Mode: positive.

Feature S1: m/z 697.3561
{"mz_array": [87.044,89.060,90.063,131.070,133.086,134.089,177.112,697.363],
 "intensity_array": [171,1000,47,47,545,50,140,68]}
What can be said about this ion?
Tentative formulas, best first: C39H53O11+ 0.63. If right, neutral C39H52O11, [M+H]+. Under C39H53O11+: fragments: 131.070 C6H11O3+, 87.044 C4H7O2+. Eluted at 3.1 min.

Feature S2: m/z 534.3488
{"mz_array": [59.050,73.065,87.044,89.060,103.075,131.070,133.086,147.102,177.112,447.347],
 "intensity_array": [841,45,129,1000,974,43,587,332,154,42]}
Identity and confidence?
[M+NH4]+ of C23H48O12, probably COCCOCCOCCOCCOCCOCCOCCOCCOCCOCCOCCO. Likely class: Organooxygen compounds. Confidence 0.72. Eluted at 3.1 min.
Peak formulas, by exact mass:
- 59.050 C3H7O+
- 73.065 C4H9O+
- 87.044 C4H7O2+
- 89.060 C4H9O2+
- 103.075 C5H11O2+
- 131.070 C6H11O3+
- 147.102 C7H15O3+
Possible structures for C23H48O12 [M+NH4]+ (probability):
- COCCOCCOCCOCCOCCOCCOCCOCCOCCOCCOCCO: 0.72
- none of these: 0.28

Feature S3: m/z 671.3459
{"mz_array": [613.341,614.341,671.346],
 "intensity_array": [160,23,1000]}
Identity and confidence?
Ion formula probably C28H56NaO16+. A better scan would help confirm this. Confidence 0.73. Eluted at 3.1 min.

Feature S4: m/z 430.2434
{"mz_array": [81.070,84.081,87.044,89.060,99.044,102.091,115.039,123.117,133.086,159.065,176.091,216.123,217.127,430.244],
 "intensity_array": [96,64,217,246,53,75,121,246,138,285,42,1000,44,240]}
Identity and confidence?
[M+H]+ of C21H35NO8, probably COC(=O)CCC(=O)OCCN1C(C)(C)CC(OC(=O)CCC(=O)OC)CC1(C)C. Confidence 0.75. Eluted at 3.2 min.
Peak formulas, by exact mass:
- 81.070 C6H9+
- 84.081 C5H10N+ tetrahydropyridinium (piperidine type)
- 87.044 C4H7O2+
- 89.060 C4H9O2+
- 99.044 C5H7O2+
- 102.091 C5H12NO+
- 115.039 C5H7O3+
- 123.117 C9H15+
- 159.065 C7H11O4+
- 176.091 C7H14NO4+
- 216.123 C10H18NO4+
- 430.244 C21H36NO8+ (precursor)
Possible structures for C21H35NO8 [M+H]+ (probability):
- COC(=O)CCC(=O)OCCN1C(C)(C)CC(OC(=O)CCC(=O)OC)CC1(C)C: 0.75
- none of these: 0.25

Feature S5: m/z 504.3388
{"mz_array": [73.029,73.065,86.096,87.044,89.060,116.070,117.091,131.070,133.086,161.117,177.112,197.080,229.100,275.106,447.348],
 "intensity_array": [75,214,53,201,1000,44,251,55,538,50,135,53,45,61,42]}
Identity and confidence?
Tentatively CCOCCOCCOCCOCCOCCOCCOCCOCCOCCOCCO (C22H46O11, [M+NH4]+). Confidence 0.59. Eluted at 3.3 min.
Peak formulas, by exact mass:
- 73.029 C3H5O2+
- 73.065 C4H9O+
- 87.044 C4H7O2+
- 89.060 C4H9O2+
- 117.091 C6H13O2+
- 131.070 C6H11O3+
- 161.117 C8H17O3+
- 197.080 C10H13O4+
Possible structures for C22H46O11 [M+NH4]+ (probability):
- CCOCCOCCOCCOCCOCCOCCOCCOCCOCCOCCO: 0.59
- none of these: 0.41

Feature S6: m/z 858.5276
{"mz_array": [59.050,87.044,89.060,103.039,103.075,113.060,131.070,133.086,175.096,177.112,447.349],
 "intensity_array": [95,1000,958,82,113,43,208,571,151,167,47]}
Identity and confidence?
Ion formula probably C37H80NO20+. Confidence 0.69. Eluted at 3.4 min.
Peak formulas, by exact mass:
- 59.050 C3H7O+
- 87.044 C4H7O2+
- 89.060 C4H9O2+
- 103.039 C4H7O3+
- 103.075 C5H11O2+
- 113.060 C6H9O2+
- 131.070 C6H11O3+
- 175.096 C8H15O4+

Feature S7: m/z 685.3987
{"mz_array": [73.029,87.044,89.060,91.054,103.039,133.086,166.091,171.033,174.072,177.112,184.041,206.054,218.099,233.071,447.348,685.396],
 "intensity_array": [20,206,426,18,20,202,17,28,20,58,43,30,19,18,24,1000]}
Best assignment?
Low-mass fragments fit 89.060 C4H9O2+, 87.044 C4H7O2+. Possible markers: 89.060 (polyethylene glycol unit). Eluted at 3.5 min.

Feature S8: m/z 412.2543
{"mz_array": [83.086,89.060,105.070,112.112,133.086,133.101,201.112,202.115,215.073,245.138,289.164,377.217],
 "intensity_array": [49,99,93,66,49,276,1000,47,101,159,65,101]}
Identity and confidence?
Ion C18H38NO9+, likely [M+NH4]+ of C18H34O9; structure open. Confidence 0.82. Eluted at 3.5 min.
Peak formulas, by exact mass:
- 83.086 C6H11+
- 89.060 C4H9O2+
- 105.070 C8H9+
- 201.112 C10H17O4+
- 377.217 C18H33O8+ (H2O + NH3 lost)
Possible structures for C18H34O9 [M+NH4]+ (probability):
- O=C(O)CCCCCCC(=O)OCCOCCOCCOCCOCCO (in silico): 0.15
- none of these: 0.85

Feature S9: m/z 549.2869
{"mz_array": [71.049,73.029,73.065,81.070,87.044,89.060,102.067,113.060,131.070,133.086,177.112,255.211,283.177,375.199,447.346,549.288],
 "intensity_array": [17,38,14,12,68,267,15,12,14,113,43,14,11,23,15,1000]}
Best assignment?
Ion C24H46NaO12+, likely [M+Na]+ of C24H46O12; structure open. This ion alone may not settle the call. Confidence 0.80. Eluted at 3.7 min.
Peak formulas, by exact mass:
- 71.049 C4H7O+
- 73.029 C3H5O2+
- 73.065 C4H9O+
- 81.070 C6H9+
- 87.044 C4H7O2+
- 89.060 C4H9O2+
- 113.060 C6H9O2+
- 131.070 C6H11O3+
- 255.211 C19H27+
- 375.199 C16H32NaO8+
- 549.288 C24H46NaO12+ (precursor)

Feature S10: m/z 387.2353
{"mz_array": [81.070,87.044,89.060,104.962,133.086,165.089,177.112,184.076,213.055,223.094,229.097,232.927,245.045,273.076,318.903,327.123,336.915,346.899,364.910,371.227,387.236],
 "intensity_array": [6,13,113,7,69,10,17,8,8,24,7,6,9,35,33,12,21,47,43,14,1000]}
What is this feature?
Ion formula C18H36NaO7+; adduct and structure open. This ion alone may not settle the call. Eluted at 3.8 min.

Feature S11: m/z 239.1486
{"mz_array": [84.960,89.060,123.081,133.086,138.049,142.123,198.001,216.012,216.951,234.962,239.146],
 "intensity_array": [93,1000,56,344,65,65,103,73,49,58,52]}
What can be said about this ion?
[M+H]+ of C10H22O6, probably pentaethylene glycol, OCCOCCOCCOCCOCCO. Likely class: Organooxygen compounds. Confidence 0.86. Eluted at 3.9 min.
Peak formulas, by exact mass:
- 89.060 C4H9O2+
- 123.081 C8H11O+
Possible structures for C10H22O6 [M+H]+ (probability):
- pentaethylene glycol, OCCOCCOCCOCCOCCO: 0.86
- none of these: 0.14

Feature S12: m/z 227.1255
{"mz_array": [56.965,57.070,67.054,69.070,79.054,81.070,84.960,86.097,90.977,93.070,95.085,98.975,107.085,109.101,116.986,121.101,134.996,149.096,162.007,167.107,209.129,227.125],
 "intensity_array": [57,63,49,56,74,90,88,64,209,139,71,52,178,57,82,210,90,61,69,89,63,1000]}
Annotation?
Low-mass fragments fit 86.097 C5H12N+, 69.070 C5H9+, 57.070 C4H9+. Possible markers: 86.097 (leucine or isoleucine immonium). Eluted at 4.0 min.

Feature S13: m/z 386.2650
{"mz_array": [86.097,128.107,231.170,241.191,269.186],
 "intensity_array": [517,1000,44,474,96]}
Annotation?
Ion C19H36N3O5+, likely [M+H]+ of C19H35N3O5; structure open. Likely class: Carboxylic acids and derivatives. Confidence 0.75. Eluted at 4.1 min.
Peak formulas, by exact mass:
- 86.097 C5H12N+
- 128.107 C7H14NO+
- 231.170 C11H23N2O3+
- 241.191 C13H25N2O2+
- 269.186 C14H25N2O3+

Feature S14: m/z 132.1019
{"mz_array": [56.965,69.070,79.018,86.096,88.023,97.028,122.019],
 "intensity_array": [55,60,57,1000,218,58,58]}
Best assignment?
[M+H]+ of C6H13NO2; a weak lead is Leucine, CC(C)CC(N)C(=O)O or something close to it. Likely class: Carboxylic acids and derivatives. Confidence 0.50. Eluted at 4.1 min.
Peak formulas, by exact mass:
- 69.070 C5H9+ (CH5NO2 lost)
- 86.096 C5H12N+ (CH2O2 lost)
Possible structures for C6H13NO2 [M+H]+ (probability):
- Leucine, CC(C)CC(N)C(=O)O: 0.50
- Isoleucine, CCC(C)C(N)C(=O)O: 0.08
- Norleucine, CCCCC(N)C(=O)O: 0.03
- none of these: 0.39

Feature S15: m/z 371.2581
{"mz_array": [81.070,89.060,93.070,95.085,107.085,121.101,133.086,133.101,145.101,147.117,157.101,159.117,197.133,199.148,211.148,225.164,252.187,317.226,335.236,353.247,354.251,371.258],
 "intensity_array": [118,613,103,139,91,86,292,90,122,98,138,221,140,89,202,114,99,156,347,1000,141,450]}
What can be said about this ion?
Ion C24H35O3+, likely [M+H-2H2O]+ of C24H38O5; structure open. Confidence 0.84. Eluted at 4.2 min.
Peak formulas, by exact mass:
- 81.070 C6H9+
- 93.070 C7H9+
- 95.085 C7H11+
- 107.085 C8H11+
- 121.101 C9H13+
- 145.101 C11H13+
- 147.117 C11H15+
- 157.101 C12H13+
- 159.117 C12H15+
- 197.133 C15H17+
- 199.148 C15H19+
- 211.148 C16H19+
- 225.164 C17H21+
- 317.226 C24H29+ (3 H2O lost)
- 335.236 C24H31O+ (2 H2O lost)
- 353.247 C24H33O2+ (H2O lost)
- 371.258 C24H35O3+ (precursor)

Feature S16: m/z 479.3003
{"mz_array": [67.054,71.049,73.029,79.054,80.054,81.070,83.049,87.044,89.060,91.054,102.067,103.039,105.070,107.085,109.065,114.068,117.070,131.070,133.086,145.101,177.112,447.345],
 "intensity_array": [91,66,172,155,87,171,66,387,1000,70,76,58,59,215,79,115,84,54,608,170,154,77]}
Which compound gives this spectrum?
Tentative formulas, best first: C27H43O7+ 0.72. Under C27H43O7+: peaks explained: 145.101 C11H13+, 131.070 C6H11O3+, 117.070 C9H9+, 109.065 C7H9O+, 107.085 C8H11+, 105.070 C8H9+, 103.039 C4H7O3+, 91.054 C7H7+, 87.044 C4H7O2+, 83.049 C5H7O+, 81.070 C6H9+, 79.054 C6H7+, 73.029 C3H5O2+, 71.049 C4H7O+, 67.054 C5H7+. Eluted at 4.2 min.

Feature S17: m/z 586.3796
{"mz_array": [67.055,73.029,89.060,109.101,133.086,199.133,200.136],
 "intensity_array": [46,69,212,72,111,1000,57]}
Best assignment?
Ion C27H56NO12+, likely [M+NH4]+ of C27H52O12; structure open. Confidence 0.80. Eluted at 4.3 min.
Peak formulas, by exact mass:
- 67.055 C5H7+
- 73.029 C3H5O2+
- 89.060 C4H9O2+
- 109.101 C8H13+
- 199.133 C11H19O3+

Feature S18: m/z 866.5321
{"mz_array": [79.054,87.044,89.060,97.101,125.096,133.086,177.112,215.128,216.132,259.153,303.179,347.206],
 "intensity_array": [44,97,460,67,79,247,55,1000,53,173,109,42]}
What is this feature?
Ion C39H80NO19+, likely [M+NH4]+ of C39H76O19; structure open. A better scan would help confirm this. Confidence 0.89. Eluted at 4.3 min.
Peak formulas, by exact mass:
- 79.054 C6H7+
- 87.044 C4H7O2+
- 89.060 C4H9O2+
- 97.101 C7H13+
- 125.096 C8H13O+
- 215.128 C11H19O4+
- 259.153 C13H23O5+
- 303.179 C15H27O6+
- 347.206 C17H31O7+
Possible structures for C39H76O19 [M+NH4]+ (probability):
- O=C(O)CCCCCCCC(=O)OCCOCCOCCOCCOCCOCCOCCOCCOCCOCCOCCOCCOCCOCCOCCO (in silico): 0.17
- none of these: 0.83

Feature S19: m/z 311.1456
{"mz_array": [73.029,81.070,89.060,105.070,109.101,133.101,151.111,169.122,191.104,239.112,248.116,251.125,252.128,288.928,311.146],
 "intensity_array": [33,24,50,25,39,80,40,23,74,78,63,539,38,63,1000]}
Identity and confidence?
Ion formula probably C14H24NaO6+. Confidence 0.59. Eluted at 4.3 min.
Peak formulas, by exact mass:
- 73.029 C3H5O2+
- 81.070 C6H9+
- 89.060 C4H9O2+
- 105.070 C8H9+
- 109.101 C8H13+
- 151.111 C10H15O+
- 169.122 C10H17O2+
- 191.104 C10H16NaO2+
- 251.125 C12H20NaO4+ (C2H4O2 lost)
- 311.146 C14H24NaO6+ (precursor)

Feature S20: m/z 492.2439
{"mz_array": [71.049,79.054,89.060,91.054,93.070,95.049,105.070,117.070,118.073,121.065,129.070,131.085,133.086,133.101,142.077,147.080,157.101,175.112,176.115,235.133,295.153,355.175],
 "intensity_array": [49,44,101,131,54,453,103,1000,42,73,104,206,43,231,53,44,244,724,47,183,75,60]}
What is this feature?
Ion C22H38NO11+, likely [M+NH4]+ of C22H34O11; structure open. Confidence 0.88. Eluted at 4.4 min.
Peak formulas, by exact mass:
- 71.049 C4H7O+
- 79.054 C6H7+
- 89.060 C4H9O2+
- 91.054 C7H7+
- 93.070 C7H9+
- 95.049 C6H7O+
- 105.070 C8H9+
- 117.070 C9H9+
- 121.065 C8H9O+
- 129.070 C10H9+
- 131.085 C10H11+
- 147.080 C10H11O+
- 157.101 C12H13+
- 175.112 C12H15O+
- 235.133 C14H19O3+
- 295.153 C16H23O5+
- 355.175 C18H27O7+

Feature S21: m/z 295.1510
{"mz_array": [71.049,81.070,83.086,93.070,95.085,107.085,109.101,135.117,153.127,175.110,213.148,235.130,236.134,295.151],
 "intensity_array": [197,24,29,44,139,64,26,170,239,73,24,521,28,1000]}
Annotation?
Ion C14H24NaO5+, likely [M+Na]+ of C14H24O5; structure open. A better scan would help confirm this. Confidence 0.86. Eluted at 4.5 min.
Peak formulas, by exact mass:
- 71.049 C4H7O+
- 81.070 C6H9+
- 83.086 C6H11+
- 93.070 C7H9+
- 95.085 C7H11+
- 107.085 C8H11+
- 109.101 C8H13+
- 135.117 C10H15+
- 153.127 C10H17O+
- 175.110 C10H16NaO+
- 213.148 C12H21O3+ (C2H3NaO2 lost)
- 235.130 C12H20NaO3+ (C2H4O2 lost)
- 295.151 C14H24NaO5+ (precursor)

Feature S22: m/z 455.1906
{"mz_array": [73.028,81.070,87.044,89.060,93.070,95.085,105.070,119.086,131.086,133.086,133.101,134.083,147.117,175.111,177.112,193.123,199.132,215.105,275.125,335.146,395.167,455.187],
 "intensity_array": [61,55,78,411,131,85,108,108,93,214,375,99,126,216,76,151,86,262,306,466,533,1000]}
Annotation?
Ion C20H32NaO10+, likely [M+Na]+ of C20H32O10; structure open. Confidence 0.79. Eluted at 4.5 min.
Peak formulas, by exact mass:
- 73.028 C3H5O2+
- 81.070 C6H9+
- 87.044 C4H7O2+
- 89.060 C4H9O2+
- 93.070 C7H9+
- 95.085 C7H11+
- 105.070 C8H9+
- 119.086 C9H11+
- 131.086 C10H11+
- 147.117 C11H15+
- 175.111 C12H15O+
- 193.123 C12H17O2+
- 199.132 C11H19O3+
- 215.105 C12H16NaO2+
- 275.125 C14H20NaO4+
- 335.146 C16H24NaO6+
- 395.167 C18H28NaO8+ (C2H4O2 lost)
- 455.187 C20H32NaO10+ (precursor)
Possible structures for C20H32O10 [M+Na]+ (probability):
- 5,6,7,8-tetraacetyloxydodecanoic acid, CCCCC(OC(C)=O)C(OC(C)=O)C(OC(C)=O)C(CCCC(=O)O)OC(C)=O: 0.20
- none of these: 0.80

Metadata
Source: Homo sapiens
Instrument: Q Exactive
Study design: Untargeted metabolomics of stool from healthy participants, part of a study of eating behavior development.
Run details: method: C18 RP-UHPLC, Q Exactive, positive mode; extract: ethanol-water (9:1); clinical group: healthy; material: stool
Study: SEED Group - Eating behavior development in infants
